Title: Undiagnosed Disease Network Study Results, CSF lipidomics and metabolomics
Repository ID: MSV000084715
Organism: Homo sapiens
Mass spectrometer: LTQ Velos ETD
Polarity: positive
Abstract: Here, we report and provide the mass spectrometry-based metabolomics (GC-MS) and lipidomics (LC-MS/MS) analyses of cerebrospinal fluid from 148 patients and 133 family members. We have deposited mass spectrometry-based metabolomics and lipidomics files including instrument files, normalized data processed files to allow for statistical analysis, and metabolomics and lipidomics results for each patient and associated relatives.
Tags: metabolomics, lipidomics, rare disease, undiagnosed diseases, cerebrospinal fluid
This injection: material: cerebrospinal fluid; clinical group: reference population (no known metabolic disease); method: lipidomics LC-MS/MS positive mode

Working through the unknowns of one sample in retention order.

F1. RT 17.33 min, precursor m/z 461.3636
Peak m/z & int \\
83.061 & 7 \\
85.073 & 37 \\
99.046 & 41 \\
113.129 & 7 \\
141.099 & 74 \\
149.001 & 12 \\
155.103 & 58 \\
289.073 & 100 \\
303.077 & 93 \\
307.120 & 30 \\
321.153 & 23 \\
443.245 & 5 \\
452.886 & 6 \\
Tentative composition C29H49O4+. A better scan would help confirm this. Much of the strong signal is not assigned to this ion.

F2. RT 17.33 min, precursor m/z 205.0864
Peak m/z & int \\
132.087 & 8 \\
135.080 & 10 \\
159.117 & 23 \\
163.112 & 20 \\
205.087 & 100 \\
Tentative composition C12H13O3+. A better scan would help confirm this.

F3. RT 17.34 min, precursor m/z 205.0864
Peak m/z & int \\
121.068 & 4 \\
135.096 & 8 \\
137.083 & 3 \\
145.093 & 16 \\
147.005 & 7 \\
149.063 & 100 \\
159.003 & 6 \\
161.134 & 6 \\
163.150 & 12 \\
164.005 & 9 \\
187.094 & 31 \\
Tentative composition C12H13O3+. A better scan would help confirm this. Much of the strong signal is not assigned to this ion.

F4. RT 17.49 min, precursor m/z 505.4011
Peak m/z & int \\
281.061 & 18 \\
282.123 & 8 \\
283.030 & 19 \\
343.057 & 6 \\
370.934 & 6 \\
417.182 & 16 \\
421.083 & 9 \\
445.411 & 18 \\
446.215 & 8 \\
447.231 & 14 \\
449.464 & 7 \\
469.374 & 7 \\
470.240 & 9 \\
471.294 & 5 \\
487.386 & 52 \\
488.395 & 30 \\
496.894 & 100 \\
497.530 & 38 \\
Tentative composition C30H53N2O4+. A better scan would help confirm this.

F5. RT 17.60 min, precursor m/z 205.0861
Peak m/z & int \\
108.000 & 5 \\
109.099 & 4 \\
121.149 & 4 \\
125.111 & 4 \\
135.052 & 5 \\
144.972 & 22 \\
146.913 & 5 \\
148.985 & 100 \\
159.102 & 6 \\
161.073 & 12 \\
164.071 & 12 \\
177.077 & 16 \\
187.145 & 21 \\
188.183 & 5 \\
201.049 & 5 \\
Ion formula C12H13O3+; adduct and structure open. A better scan would help confirm this. Much of the strong signal is not assigned to this ion.

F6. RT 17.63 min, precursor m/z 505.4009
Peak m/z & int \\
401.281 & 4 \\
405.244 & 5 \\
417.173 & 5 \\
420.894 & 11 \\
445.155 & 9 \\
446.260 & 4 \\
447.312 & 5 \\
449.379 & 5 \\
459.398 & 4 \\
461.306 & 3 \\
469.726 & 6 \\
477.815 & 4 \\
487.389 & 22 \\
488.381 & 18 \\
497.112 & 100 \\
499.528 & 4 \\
Tentative composition C30H53N2O4+. A better scan would help confirm this.

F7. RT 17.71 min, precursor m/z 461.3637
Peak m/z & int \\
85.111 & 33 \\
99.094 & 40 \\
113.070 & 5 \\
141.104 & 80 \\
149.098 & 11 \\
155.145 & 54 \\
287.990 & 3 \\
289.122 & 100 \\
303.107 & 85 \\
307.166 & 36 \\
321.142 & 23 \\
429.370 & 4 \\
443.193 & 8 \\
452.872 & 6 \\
Ion formula C29H49O4+; adduct and structure open. A better scan would help confirm this. Much of the strong signal is not assigned to this ion.

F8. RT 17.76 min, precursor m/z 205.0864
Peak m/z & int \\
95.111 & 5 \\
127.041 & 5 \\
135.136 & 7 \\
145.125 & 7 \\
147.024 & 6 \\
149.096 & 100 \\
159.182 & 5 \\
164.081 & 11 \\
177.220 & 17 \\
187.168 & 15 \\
Tentative composition C12H13O3+. A better scan would help confirm this. (p = 0.73).
Assigned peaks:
149.096 C10H13O+ loss of C2O2

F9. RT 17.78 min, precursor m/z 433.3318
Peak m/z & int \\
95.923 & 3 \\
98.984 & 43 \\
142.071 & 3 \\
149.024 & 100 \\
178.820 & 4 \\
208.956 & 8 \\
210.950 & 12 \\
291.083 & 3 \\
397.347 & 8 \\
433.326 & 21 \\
Tentative composition C27H45O4+. (p = 0.58).
Candidates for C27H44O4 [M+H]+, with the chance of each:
2-O-decyl 1-O-nonyl benzene-1,2-dicarboxylate, CCCCCCCCCCOC(=O)c1ccccc1C(=O)OCCCCCCCCC: 16%
something else: 84%
Assigned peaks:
149.024 C8H5O3+

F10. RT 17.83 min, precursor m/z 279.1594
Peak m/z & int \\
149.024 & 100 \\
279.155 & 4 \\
Ion C16H23O4+, likely [M+H]+ of C16H22O4; structure open. Likely class: Benzene and substituted derivatives. (p = 0.79).
Candidates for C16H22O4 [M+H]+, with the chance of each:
Diisobutyl phthalate, CC(C)COC(=O)c1ccccc1C(=O)OCC(C)C: 30%
Octyl hydrogen phthalate, CCCCCCCCOC(=O)c1ccccc1C(=O)O: 5%
Dibutyl phthalate, CCCCOC(=O)c1ccccc1C(=O)OCCCC: 5%
something else: 60%
Assigned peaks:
149.024 C8H5O3+

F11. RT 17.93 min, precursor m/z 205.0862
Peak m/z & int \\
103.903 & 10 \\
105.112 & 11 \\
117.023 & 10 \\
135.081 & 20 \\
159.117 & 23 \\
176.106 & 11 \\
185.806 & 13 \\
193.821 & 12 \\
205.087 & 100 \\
Tentative composition C12H13O3+. A better scan would help confirm this.

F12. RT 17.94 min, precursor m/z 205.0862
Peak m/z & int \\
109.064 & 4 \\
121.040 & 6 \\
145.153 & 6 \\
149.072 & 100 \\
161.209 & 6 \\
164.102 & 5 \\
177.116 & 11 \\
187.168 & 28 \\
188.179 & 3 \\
Tentative composition C12H13O3+. A better scan would help confirm this. Much of the strong signal is not assigned to this ion.

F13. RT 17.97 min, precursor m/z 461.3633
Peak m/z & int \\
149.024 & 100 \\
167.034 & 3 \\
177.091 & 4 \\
[M+H]+ of C29H48O4; a weak lead is 1-O-decyl 2-O-(9-methyldecyl) benzene-1,2-dicarboxylate, CCCCCCCCCCOC(=O)c1ccccc1C(=O)OCCCCCCCCC(C)C or something close to it. Likely class: Benzene and substituted derivatives. (p = 0.52).
Candidates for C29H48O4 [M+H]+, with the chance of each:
1-O-decyl 2-O-undecyl benzene-1,2-dicarboxylate, CCCCCCCCCCCOC(=O)c1ccccc1C(=O)OCCCCCCCCCC: 25%
CCCCCCCCCCCCCCOC(=O)c1ccccc1C(=O)OC(C(C)C)C(C)C: 4%
2-O-heptan-2-yl 1-O-tetradecyl benzene-1,2-dicarboxylate, CCCCCCCCCCCCCCOC(=O)c1ccccc1C(=O)OC(C)CCCCC: 3%
1-O-decyl 2-O-(9-methyldecyl) benzene-1,2-dicarboxylate, CCCCCCCCCCOC(=O)c1ccccc1C(=O)OCCCCCCCCC(C)C: 3%
something else: 65%
Assigned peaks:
149.024 C8H5O3+

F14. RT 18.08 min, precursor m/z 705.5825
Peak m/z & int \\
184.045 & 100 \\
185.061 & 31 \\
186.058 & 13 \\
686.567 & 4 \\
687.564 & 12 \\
Formula candidates: C40H82O7P+ 0.13. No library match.

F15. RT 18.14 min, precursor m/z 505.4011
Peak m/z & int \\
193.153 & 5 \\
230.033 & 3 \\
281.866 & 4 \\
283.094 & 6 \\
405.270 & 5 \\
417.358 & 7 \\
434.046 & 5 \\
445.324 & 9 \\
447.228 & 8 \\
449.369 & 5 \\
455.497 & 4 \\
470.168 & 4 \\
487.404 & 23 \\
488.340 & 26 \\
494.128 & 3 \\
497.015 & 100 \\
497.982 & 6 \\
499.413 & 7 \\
Tentative composition C30H53N2O4+. A better scan would help confirm this. Much of the strong signal is not assigned to this ion.

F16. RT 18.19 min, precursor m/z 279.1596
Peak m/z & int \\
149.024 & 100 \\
Ion C16H23O4+, likely [M+H]+ of C16H22O4; structure open. Likely class: Benzene and substituted derivatives. (p = 0.81).
Candidates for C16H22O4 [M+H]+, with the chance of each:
Octyl hydrogen phthalate, CCCCCCCCOC(=O)c1ccccc1C(=O)O: 28%
Diisobutyl phthalate, CC(C)COC(=O)c1ccccc1C(=O)OCC(C)C: 5%
Dibutyl phthalate, CCCCOC(=O)c1ccccc1C(=O)OCCCC: 5%
something else: 62%
Assigned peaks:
149.024 C8H5O3+

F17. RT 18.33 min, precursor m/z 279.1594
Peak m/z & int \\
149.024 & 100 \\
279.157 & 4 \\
Ion C16H23O4+, likely [M+H]+ of C16H22O4; structure open. Likely class: Benzene and substituted derivatives. (p = 0.80).
Candidates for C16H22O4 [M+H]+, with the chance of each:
Dibutyl phthalate, CCCCOC(=O)c1ccccc1C(=O)OCCCC: 30%
Diisobutyl phthalate, CC(C)COC(=O)c1ccccc1C(=O)OCC(C)C: 6%
Octyl hydrogen phthalate, CCCCCCCCOC(=O)c1ccccc1C(=O)O: 5%
something else: 59%
Assigned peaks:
279.157 C16H23O4+ (precursor)
149.024 C8H5O3+

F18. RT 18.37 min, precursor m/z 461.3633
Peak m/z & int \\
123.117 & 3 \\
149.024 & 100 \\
Ion C29H49O4+, likely [M+H]+ of C29H48O4; structure open. (p = 0.98).
Candidates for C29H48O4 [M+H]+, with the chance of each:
1-O-decyl 2-O-undecyl benzene-1,2-dicarboxylate, CCCCCCCCCCCOC(=O)c1ccccc1C(=O)OCCCCCCCCCC: 23%
2-henicosoxycarbonylbenzoic acid, CCCCCCCCCCCCCCCCCCCCCOC(=O)c1ccccc1C(=O)O: 11%
something else: 66%
Assigned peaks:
149.024 C8H5O3+

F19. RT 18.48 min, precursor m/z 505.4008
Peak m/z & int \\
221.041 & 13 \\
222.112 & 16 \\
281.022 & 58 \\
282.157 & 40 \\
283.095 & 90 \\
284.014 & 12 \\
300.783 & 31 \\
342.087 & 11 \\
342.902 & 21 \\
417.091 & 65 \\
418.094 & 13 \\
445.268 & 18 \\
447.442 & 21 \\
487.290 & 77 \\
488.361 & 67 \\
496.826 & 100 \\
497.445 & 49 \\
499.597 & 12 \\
Tentative composition C30H53N2O4+. A better scan would help confirm this. Much of the strong signal is not assigned to this ion.

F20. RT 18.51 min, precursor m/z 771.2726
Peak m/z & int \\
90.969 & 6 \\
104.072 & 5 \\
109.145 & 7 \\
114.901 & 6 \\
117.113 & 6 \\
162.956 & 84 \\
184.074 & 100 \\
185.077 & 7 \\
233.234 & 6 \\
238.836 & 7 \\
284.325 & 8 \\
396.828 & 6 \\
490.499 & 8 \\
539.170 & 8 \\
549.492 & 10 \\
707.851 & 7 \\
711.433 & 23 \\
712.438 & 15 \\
Low-mass fragments fit 117.113 C4H13N4+, 104.072 C4H10NO2+. No formula scored well. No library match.

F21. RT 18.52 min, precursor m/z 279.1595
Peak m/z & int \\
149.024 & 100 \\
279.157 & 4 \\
Ion C16H23O4+, likely [M+H]+ of C16H22O4; structure open. Likely class: Benzene and substituted derivatives. (p = 0.79).
Candidates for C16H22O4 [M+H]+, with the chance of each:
Octyl hydrogen phthalate, CCCCCCCCOC(=O)c1ccccc1C(=O)O: 28%
Diisobutyl phthalate, CC(C)COC(=O)c1ccccc1C(=O)OCC(C)C: 5%
Dibutyl phthalate, CCCCOC(=O)c1ccccc1C(=O)OCCCC: 5%
something else: 62%
Assigned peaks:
279.157 C16H23O4+ (precursor)
149.024 C8H5O3+

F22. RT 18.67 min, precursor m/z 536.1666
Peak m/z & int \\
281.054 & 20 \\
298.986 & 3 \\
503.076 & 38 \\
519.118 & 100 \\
Likely siloxane background ion. A better scan would help confirm this. (p = 0.93)

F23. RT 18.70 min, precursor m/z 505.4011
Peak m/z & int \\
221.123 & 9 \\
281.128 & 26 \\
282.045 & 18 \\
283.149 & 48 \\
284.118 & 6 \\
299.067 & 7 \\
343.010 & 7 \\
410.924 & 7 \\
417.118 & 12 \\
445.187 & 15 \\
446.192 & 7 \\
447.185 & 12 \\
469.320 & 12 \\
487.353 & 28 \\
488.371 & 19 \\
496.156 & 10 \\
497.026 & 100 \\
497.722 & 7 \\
Tentative composition C30H53N2O4+. A better scan would help confirm this. Much of the strong signal is not assigned to this ion.

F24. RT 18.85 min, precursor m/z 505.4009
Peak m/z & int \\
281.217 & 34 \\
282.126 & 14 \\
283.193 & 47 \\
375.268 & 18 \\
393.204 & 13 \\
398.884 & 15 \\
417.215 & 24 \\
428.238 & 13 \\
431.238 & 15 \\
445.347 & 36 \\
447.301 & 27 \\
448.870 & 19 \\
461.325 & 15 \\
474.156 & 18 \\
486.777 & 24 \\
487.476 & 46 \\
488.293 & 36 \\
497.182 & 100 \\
Likely siloxane background ion. A better scan would help confirm this. (p = 0.93)

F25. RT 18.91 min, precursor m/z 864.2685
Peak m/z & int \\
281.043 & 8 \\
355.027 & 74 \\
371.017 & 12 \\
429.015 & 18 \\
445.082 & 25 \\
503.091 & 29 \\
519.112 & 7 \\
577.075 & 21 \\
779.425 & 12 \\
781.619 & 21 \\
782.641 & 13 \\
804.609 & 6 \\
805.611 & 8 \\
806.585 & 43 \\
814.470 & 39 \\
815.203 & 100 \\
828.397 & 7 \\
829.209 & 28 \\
Likely siloxane background ion. A better scan would help confirm this. (p = 0.93)
